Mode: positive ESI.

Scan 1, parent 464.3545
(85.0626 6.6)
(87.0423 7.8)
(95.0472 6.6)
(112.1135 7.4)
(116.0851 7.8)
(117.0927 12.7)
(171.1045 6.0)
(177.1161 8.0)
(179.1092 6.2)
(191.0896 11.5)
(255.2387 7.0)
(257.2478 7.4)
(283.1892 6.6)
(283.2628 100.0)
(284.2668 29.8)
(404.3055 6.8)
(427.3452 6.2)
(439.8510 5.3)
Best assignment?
Tentative composition C24H50NO7+. A better scan would help confirm this. It comes off at 448 s.

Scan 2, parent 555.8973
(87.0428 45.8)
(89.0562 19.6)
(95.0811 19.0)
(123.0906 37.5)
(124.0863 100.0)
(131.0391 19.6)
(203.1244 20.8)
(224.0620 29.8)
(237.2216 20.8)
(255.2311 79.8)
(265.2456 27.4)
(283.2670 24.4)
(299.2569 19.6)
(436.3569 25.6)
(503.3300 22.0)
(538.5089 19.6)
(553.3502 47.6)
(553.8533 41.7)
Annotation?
Small ions: 123.0906 C7H11N2+, 87.0428 C4H7O2+. Formula: undetermined. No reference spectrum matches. It comes off at 544 s.

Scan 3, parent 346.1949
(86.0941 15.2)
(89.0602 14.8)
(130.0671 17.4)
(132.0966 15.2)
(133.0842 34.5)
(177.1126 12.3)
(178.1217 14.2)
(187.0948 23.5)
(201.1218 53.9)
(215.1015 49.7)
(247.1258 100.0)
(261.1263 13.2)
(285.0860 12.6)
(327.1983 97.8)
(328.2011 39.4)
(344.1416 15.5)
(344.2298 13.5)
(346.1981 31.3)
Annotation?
Tentative composition C15H28N3O6+. A better scan would help confirm this. Estimated probability 0.74. It comes off at 143 s.
Peak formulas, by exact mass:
133.0842: C6H13O3+
177.1126: C11H15NO+•
178.1217: C11H16NO+ loss of C4H12N2O5
187.0948: C9H15O4+ loss of C6H13N3O2
201.1218: C9H17N2O3+ loss of C6H11NO3
215.1015: C9H15N2O4+ loss of C6H13NO2
247.1258: C10H19N2O5+ loss of C5H9NO
346.1981: C15H28N3O6+ precursor
Possible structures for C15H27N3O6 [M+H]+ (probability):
0.14 Leu-Asp-Val, CC(C)CC(N)C(=O)NC(CC(=O)O)C(=O)NC(C(=O)O)C(C)C
0.05 Ile-Asp-Val, CCC(C)C(N)C(=O)NC(CC(=O)O)C(=O)NC(C(=O)O)C(C)C
0.05 Val-Asp-Leu, CC(C)CC(NC(=O)C(CC(=O)O)NC(=O)C(N)C(C)C)C(=O)O
0.03 Asp-Val-Leu, CC(C)CC(NC(=O)C(NC(=O)C(N)CC(=O)O)C(C)C)C(=O)O
0.03 Val-Asp-Ile, CCC(C)C(NC(=O)C(CC(=O)O)NC(=O)C(N)C(C)C)C(=O)O
0.70 something else

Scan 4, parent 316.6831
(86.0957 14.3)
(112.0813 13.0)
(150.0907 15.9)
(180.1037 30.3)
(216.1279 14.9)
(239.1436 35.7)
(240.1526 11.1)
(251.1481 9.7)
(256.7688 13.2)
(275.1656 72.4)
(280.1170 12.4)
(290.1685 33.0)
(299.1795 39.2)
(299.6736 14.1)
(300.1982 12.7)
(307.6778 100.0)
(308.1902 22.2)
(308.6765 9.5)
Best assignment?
Small ions: 86.0957 C5H12N+. Formula: undetermined. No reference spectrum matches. It comes off at 152 s.

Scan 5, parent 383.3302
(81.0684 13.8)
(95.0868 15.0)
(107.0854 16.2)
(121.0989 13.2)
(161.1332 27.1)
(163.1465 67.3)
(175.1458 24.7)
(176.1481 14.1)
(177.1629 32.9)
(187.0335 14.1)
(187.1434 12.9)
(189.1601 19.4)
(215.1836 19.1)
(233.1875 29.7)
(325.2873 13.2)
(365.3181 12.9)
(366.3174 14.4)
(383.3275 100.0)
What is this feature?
Ion formula C27H43O+; adduct and structure open. It comes off at 394 s.

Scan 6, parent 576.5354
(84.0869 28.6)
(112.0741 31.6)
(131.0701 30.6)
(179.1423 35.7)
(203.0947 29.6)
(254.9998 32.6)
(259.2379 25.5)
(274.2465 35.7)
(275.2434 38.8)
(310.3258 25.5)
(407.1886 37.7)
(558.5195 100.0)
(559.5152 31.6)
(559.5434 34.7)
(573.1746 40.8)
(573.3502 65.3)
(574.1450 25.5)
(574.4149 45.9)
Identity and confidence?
Ion formula C37H70NO3+; adduct and structure open. A better scan would help confirm this. It comes off at 596 s.

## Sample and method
Source: Homo sapiens
MS platform: maXis
Study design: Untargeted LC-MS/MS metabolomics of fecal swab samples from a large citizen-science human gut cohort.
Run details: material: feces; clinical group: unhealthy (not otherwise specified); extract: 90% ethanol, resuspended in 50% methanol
Data set: AmericanGut3K dataset
Keywords: Fecal
